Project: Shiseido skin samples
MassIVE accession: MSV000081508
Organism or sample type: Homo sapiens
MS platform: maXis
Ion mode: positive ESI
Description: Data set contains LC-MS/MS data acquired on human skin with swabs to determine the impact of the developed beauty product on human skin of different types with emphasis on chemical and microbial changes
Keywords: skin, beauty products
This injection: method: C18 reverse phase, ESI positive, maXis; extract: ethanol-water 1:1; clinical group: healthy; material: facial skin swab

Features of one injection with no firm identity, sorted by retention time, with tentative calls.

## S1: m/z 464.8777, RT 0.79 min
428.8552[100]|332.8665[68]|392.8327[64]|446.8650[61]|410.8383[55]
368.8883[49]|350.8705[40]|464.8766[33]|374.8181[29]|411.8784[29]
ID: Mass differences fit H2O to 446.8650, 2 H2O to 428.8552.

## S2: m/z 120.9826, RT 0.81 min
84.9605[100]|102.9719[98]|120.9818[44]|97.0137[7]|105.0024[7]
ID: Likely inorganic or metal-containing ion. A better scan would help confirm this. Estimated probability 0.67.

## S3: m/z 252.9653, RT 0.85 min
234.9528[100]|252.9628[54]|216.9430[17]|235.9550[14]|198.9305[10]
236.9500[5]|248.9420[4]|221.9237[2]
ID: Likely inorganic or metal-containing ion. Estimated probability 0.80.

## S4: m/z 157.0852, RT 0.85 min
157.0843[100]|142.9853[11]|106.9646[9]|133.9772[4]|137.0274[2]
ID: Likely inorganic or metal-containing ion. A better scan would help confirm this. Estimated probability 0.76.

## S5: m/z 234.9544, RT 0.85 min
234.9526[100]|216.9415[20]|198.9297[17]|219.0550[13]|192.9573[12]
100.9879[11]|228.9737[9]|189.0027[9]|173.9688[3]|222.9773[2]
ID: Likely inorganic or metal-containing ion. A better scan would help confirm this. Estimated probability 0.73.

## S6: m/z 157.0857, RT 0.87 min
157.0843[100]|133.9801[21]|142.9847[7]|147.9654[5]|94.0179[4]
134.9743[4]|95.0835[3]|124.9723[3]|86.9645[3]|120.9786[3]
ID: Likely inorganic or metal-containing ion. A better scan would help confirm this. Estimated probability 0.75.

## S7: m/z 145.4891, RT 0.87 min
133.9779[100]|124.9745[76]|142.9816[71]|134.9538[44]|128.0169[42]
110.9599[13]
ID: Likely inorganic or metal-containing ion. Estimated probability 0.80.

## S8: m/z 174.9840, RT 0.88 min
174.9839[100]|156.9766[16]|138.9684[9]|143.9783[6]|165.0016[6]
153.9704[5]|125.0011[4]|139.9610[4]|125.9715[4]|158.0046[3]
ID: Likely inorganic or metal-containing ion. A better scan would help confirm this. Estimated probability 0.75.
